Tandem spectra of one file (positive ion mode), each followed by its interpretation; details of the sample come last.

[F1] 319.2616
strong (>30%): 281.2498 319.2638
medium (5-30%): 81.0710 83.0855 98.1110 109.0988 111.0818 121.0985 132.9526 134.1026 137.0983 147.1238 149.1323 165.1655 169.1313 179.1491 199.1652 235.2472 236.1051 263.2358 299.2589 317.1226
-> Composition C19H36NaO2+; not identified further. This ion alone may not settle the call. RT 708 s.

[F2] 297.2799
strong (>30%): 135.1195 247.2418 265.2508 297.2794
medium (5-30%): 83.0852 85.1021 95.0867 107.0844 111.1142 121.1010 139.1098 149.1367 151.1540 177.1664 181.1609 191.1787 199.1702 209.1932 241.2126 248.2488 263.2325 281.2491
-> Composition C19H37O2+; not identified further. A better scan would help confirm this. RT 709 s.

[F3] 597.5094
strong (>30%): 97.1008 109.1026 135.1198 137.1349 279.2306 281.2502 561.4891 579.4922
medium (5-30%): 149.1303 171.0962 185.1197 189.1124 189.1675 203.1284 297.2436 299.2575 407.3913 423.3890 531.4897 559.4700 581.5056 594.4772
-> Tentative composition C36H69O6+. RT 710 s.

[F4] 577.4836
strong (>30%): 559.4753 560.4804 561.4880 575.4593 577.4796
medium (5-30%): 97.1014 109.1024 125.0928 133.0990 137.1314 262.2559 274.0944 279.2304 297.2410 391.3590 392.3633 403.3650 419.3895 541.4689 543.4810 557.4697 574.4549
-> Composition C36H65O5+; not identified further. RT 713 s.

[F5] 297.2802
strong (>30%): 83.0852 [C6H11+] 97.1031 111.0807 [C7H11O+] 157.1230 [C9H17O2+] 247.2440 [C18H31+ (CH6O2 lost)] 265.2538 [C18H33O+ (CH4O lost)] 297.2815 [C19H37O2+ (precursor)]
medium (5-30%): 97.0527 109.1033 124.1250 125.0968 [C8H13O+] 135.1164 139.1093 149.1337 [C11H17+] 155.1464 177.1673 178.1719 206.2018 223.2026 248.2464 257.1287 281.2474 [C18H33O2+ (CH4 lost)]
-> C19H37O2+; most likely C19H36O2 as [M+H]+. No structure assigned. RT 713 s.

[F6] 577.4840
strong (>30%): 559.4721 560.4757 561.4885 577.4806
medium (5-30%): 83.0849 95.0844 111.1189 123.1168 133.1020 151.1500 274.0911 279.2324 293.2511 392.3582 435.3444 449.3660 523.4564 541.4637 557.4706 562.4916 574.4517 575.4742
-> Tentative composition C36H65O5+. RT 714 s.

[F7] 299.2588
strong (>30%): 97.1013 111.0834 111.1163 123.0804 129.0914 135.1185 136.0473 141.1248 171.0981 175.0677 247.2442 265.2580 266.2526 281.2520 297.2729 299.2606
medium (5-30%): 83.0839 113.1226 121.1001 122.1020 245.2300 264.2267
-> Composition C18H35O3+; not identified further. RT 714 s.

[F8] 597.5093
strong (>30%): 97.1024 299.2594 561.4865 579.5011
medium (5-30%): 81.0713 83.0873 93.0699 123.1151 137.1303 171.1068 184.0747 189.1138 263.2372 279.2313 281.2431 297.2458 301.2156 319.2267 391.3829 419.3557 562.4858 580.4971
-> Tentative composition C36H69O6+. RT 714 s.

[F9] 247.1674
strong (>30%): 124.0873 [C6H10N3+]
medium (5-30%): 81.8936 101.0747 125.0900 148.0858 165.1167 189.0786 189.1101
weak (<5%): 107.0000 125.9252 149.0900 164.9569 206.8589 212.8833 219.1374 228.2279
-> Composition C12H19N6+; not identified further. A better scan would help confirm this. RT 715 s.

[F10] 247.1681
strong (>30%): 124.0868 [C6H10N3+]
medium (5-30%): 148.0872 [C8H10N3+ (C4H9N3 lost)] 212.8730 247.1668 [C12H19N6+ (precursor)]
weak (<5%): 79.0036 98.0699 118.9689 125.0900 141.0543 149.0780 160.9614 165.1111 192.1406 206.1469 229.0351
-> Composition C12H19N6+; not identified further. A better scan would help confirm this. RT 716 s.

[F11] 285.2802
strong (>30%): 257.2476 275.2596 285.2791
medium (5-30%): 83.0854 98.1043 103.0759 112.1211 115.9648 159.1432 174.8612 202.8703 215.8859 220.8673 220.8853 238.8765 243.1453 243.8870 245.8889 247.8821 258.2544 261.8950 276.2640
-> [M+H]+ of C18H36O2; a weak lead is ethyl hexadecanoate, CCCCCCCCCCCCCCCC(=O)OCC or something close to it. RT 720 s.

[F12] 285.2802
strong (>30%): 257.2487 [C16H33O2+ (C2H4 lost)] 285.2805 [C18H37O2+ (precursor)]
medium (5-30%): 83.0870 95.0853 [C7H11+] 97.1021 [C7H13+] 103.0754 [C5H11O2+] 243.8910 258.2527 261.8943 275.2605 276.2615
weak (<5%): 85.0643 85.0987 89.0613 109.1022 139.1108 220.8730 228.0743 239.2428 259.2515 263.8904 279.9167
-> [M+H]+ of C18H36O2; a weak lead is ethyl hexadecanoate, CCCCCCCCCCCCCCCC(=O)OCC or something close to it. RT 722 s.
Chance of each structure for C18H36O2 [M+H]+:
- 0.69 ethyl hexadecanoate, CCCCCCCCCCCCCCCC(=O)OCC
- 0.31 not listed

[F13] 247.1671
strong (>30%): 124.0875 [C6H10N3+]
medium (5-30%): 125.0925 165.1143 [C8H13N4+ (C4H6N2 lost)] 189.1084 233.9010 247.1707
weak (<5%): 107.0649 128.9602 148.0863 163.0995 [C8H11N4+ (C4H8N2 lost)] 191.0946 201.0746 206.1414 207.1278 213.1149
-> Composition C12H19N6+; not identified further. A better scan would help confirm this. RT 723 s.

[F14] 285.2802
strong (>30%): 257.2499 [C16H33O2+ (C2H4 lost)] 275.2607 285.2805 [C18H37O2+ (precursor)]
medium (5-30%): 103.0761 [C5H11O2+] 187.1731 192.8735 258.2518 261.8965 262.8990 279.9075
weak (<5%): 85.0678 85.1034 95.0870 97.0646 [C6H9O+] 101.0594 [C5H9O2+] 125.0974 [C8H13O+] 153.1658 222.8712 233.9022 238.8862 258.2201 263.8932
-> [M+H]+ of C18H36O2; a weak lead is ethyl hexadecanoate, CCCCCCCCCCCCCCCC(=O)OCC or something close to it. RT 723 s.
Chance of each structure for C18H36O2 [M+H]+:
- 0.58 ethyl hexadecanoate, CCCCCCCCCCCCCCCC(=O)OCC
- 0.13 stearic acid, CCCCCCCCCCCCCCCCCC(=O)O
- 0.29 not listed

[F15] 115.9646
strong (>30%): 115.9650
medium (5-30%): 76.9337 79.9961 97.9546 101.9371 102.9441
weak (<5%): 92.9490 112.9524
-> Reads as inorganic or metal-containing ion. RT 736 s.

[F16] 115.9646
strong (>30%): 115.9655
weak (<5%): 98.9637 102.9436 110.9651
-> Reads as inorganic or metal-containing ion. A better scan would help confirm this. RT 737 s.

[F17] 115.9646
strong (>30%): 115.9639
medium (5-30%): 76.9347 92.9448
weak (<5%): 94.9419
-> Reads as inorganic or metal-containing ion. A better scan would help confirm this. RT 744 s.

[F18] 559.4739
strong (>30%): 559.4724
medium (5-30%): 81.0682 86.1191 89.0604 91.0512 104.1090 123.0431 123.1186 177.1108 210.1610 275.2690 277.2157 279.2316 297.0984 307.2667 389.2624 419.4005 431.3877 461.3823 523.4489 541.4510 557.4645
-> Tentative composition C36H63O4+. A better scan would help confirm this. RT 745 s.

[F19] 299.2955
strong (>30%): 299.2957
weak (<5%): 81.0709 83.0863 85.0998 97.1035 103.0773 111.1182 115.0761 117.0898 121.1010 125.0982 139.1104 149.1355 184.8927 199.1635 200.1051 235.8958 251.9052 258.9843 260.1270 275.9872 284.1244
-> C19H39O2+; most likely C19H38O2 as [M+H]+. No structure assigned. RT 747 s.

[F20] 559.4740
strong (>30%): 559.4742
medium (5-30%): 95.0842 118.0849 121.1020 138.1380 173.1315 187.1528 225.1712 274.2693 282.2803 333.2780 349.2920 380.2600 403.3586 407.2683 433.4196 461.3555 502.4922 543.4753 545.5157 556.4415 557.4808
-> Tentative composition C36H63O4+. A better scan would help confirm this. RT 747 s.

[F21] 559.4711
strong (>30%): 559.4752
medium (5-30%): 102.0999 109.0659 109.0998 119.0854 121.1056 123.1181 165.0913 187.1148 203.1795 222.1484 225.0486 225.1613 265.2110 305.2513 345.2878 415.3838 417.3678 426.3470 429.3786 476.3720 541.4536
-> Tentative composition C36H63O4+. A better scan would help confirm this. RT 749 s.

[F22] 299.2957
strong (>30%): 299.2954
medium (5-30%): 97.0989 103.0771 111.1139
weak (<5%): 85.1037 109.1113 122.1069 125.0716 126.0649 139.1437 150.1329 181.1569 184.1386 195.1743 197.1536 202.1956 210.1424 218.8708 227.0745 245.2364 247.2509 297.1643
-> Tentative composition C19H39O2+. RT 749 s.

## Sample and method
Source: Homo sapiens
MS platform: maXis 4G
Preparation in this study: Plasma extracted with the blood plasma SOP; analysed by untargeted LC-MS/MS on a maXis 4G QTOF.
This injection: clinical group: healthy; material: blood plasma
Dataset: Nobel twin study blood plasma
